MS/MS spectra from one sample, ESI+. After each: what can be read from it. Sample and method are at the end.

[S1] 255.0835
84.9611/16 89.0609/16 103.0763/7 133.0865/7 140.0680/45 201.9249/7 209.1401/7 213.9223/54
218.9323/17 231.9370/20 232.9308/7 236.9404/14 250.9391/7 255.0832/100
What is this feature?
Ion formula probably C10H16NaO6+. Another ion of the same compound would help confirm this. Some main peaks are unassigned, so the spectrum may be mixed. Observed at 13 s.

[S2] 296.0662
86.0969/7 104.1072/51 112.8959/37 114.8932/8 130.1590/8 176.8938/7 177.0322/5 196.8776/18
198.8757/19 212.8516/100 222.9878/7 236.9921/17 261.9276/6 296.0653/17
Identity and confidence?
Ion formula probably C8H20KNO6P+. Some main peaks are unassigned, so the spectrum may be mixed. Observed at 19 s.

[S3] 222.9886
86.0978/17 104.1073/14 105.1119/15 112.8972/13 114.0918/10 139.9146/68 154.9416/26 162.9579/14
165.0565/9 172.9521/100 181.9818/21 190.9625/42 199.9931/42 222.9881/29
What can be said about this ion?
Likely inorganic or metal-containing ion. Observed at 20 s.

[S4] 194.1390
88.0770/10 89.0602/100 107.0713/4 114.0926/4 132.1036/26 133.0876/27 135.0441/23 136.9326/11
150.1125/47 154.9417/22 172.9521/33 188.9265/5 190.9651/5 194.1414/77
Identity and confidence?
Fragments with one fitting formula: 150.1125 C6H16NO3+, 89.0602 C4H9O2+, 88.0770 C4H10NO+. Commonly read as 89.0602 (polyethylene glycol unit), though other structures fit. Observed at 19 s.

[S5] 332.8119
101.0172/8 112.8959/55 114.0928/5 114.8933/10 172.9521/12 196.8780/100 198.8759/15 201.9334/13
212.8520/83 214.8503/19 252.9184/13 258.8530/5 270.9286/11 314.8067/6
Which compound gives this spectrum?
Likely inorganic or metal-containing ion. Observed at 21 s.

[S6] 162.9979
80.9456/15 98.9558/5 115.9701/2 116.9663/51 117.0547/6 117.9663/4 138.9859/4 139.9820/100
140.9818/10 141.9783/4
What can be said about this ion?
Likely inorganic or metal-containing ion. Observed at 14 s.

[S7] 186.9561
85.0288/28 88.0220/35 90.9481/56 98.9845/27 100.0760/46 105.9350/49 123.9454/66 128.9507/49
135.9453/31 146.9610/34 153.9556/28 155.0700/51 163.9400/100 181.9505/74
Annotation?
Likely inorganic or metal-containing ion. Observed at 17 s.

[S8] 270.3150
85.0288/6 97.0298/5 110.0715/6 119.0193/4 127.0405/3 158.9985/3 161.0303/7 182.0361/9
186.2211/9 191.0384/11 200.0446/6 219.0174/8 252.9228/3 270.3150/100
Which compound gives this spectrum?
Ion formula probably C18H40N+. Observed at 17 s.

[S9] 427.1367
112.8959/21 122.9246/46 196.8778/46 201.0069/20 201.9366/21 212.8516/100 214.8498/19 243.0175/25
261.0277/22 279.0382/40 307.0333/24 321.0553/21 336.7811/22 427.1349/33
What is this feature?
Ion formula probably C18H28KO9+. Another ion of the same compound would help confirm this. Some main peaks are unassigned, so the spectrum may be mixed. Observed at 18 s.

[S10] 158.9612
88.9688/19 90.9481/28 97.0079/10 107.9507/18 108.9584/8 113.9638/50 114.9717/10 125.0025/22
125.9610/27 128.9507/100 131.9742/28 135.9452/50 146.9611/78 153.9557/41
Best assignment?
Likely inorganic or metal-containing ion. Observed at 13 s.

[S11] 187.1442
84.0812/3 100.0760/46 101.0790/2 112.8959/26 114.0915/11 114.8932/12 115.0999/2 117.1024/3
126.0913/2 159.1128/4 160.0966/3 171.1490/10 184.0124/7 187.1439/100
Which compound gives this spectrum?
Ion formula probably C9H19N2O2+. Observed at 20 s.
Fragment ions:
187.1439: C9H19N2O2+ precursor
159.1128: C7H15N2O2+ (C2H4 lost)
126.0913: C7H12NO+ (C2H7NO lost)
117.1024: C5H13N2O+ (C4H6O lost)
114.0915: C6H12NO+ (C3H7NO lost)
100.0760: C5H10NO+ (C4H9NO lost)
84.0812: C5H10N+

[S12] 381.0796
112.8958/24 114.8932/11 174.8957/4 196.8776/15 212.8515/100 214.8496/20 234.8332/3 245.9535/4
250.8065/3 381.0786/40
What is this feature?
Likely inorganic or metal-containing ion. Observed at 19 s.

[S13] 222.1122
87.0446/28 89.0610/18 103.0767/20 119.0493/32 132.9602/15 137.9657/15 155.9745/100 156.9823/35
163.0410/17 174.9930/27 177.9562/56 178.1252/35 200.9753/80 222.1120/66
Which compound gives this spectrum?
Ion formula C12H16NO3+; adduct and structure open. A better scan would help confirm this. Some main peaks are unassigned, so the spectrum may be mixed. Observed at 16 s.

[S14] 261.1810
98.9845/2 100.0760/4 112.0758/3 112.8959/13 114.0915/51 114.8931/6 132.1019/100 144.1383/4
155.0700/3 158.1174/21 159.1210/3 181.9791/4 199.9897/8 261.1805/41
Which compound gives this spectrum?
Ion formula probably C12H25N2O4+. Observed at 18 s.
Fragment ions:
261.1805: C12H25N2O4+ precursor
158.1174: C8H16NO2+
132.1019: C6H14NO2+
114.0915: C6H12NO+
100.0760: C5H10NO+

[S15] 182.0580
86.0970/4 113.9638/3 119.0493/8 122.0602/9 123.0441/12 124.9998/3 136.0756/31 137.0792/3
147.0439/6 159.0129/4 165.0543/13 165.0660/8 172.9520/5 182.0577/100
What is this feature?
Ion formula probably C10H9NNaO+. Another ion of the same compound would help confirm this. Observed at 19 s.

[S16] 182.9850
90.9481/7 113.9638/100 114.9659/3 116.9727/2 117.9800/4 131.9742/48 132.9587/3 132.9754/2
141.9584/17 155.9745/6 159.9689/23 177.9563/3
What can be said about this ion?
Likely inorganic or metal-containing ion. Observed at 13 s.

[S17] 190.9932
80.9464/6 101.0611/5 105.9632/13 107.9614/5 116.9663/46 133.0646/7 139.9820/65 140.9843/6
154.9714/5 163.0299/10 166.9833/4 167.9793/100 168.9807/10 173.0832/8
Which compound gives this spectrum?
Likely inorganic or metal-containing ion. Observed at 15 s.

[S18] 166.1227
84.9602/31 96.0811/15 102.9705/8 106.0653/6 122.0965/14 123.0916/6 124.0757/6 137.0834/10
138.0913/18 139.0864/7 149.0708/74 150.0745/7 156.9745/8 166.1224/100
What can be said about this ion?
Ion formula C10H16NO+; adduct and structure open. Observed at 21 s.

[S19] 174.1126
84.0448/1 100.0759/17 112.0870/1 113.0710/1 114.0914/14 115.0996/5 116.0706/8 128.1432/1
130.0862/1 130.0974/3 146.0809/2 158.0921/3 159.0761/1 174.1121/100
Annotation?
C8H16NO3+; most likely C8H15NO3 as [M+H]+. No structure assigned. Observed at 21 s.
Fragment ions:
174.1121: C8H16NO3+ precursor
146.0809: C6H12NO3+ (C2H4 lost)
130.0862: C6H12NO2+ (C2H4O lost)
116.0706: C5H10NO2+ (C3H6O lost)
114.0914: C6H12NO+ (C2H4O2 lost)
100.0759: C5H10NO+ (C3H6O2 lost)
84.0448: C4H6NO+ (C4H10O2 lost)
Ranked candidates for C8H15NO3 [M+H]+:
CC(=O)CC(C)NC(C)C(=O)O 13%
other 87%

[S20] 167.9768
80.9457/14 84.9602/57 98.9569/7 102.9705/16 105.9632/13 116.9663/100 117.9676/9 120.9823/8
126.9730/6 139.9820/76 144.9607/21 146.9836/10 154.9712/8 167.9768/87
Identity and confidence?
Likely inorganic or metal-containing ion. Observed at 16 s.

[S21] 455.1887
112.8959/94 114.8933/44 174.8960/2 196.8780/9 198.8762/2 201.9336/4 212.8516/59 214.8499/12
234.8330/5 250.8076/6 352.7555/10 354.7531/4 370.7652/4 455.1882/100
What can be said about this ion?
Ion formula C20H32NaO10+; adduct and structure open. Another ion of the same compound would help confirm this. Some main peaks are unassigned, so the spectrum may be mixed. Observed at 18 s.

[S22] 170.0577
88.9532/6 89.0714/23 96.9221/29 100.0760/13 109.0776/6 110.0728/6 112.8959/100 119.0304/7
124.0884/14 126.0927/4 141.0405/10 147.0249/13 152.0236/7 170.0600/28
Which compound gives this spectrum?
Ion formula probably C9H9NNaO+. Another ion of the same compound would help confirm this. Some main peaks are unassigned, so the spectrum may be mixed. Observed at 20 s.

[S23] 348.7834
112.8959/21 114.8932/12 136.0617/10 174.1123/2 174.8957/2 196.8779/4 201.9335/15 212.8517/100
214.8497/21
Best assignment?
Likely inorganic or metal-containing ion. Observed at 20 s.

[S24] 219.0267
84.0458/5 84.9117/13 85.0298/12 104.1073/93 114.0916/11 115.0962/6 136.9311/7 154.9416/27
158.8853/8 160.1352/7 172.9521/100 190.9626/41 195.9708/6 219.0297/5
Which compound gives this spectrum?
Fragments with one fitting formula: 85.0298 C4H5O2+. Observed at 19 s.

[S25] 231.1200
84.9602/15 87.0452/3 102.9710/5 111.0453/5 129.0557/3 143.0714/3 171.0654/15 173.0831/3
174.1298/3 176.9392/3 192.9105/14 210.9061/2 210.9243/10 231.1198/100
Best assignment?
Ion formula probably C9H20NaO5+. A better scan would help confirm this. Observed at 16 s.

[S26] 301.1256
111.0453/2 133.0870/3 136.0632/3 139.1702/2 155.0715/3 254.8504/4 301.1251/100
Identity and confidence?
Ion formula probably C12H22NaO7+. A better scan would help confirm this. Observed at 15 s.

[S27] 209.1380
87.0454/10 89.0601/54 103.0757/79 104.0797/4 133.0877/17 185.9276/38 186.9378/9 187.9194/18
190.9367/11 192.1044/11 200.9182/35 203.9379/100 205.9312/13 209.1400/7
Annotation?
Ion formula C9H21O5+; adduct and structure open. Some main peaks are unassigned, so the spectrum may be mixed. Observed at 15 s.

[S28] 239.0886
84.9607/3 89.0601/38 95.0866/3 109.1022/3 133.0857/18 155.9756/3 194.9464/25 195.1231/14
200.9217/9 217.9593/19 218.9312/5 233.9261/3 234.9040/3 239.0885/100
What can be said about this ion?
Ion formula C10H16NaO5+; adduct and structure open. Another ion of the same compound would help confirm this. Observed at 13 s.

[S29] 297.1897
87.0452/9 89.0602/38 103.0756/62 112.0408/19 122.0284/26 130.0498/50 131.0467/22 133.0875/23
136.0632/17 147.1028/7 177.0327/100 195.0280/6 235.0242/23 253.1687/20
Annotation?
C13H29O7+; most likely C13H28O7 as [M+H]+. No structure assigned. Some main peaks are unassigned, so the spectrum may be mixed. Observed at 16 s.

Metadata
Sample origin: Homo sapiens
Acquired on: Q Exactive
Study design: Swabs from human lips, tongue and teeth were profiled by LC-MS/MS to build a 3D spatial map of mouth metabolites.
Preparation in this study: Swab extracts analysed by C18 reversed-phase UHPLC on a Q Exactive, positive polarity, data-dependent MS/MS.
Material: mouth swab
Method: C18 RP-UHPLC, Q Exactive, positive mode
Study: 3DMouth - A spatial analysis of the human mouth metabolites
Tags: Human, Swab, Mouth, Teeth
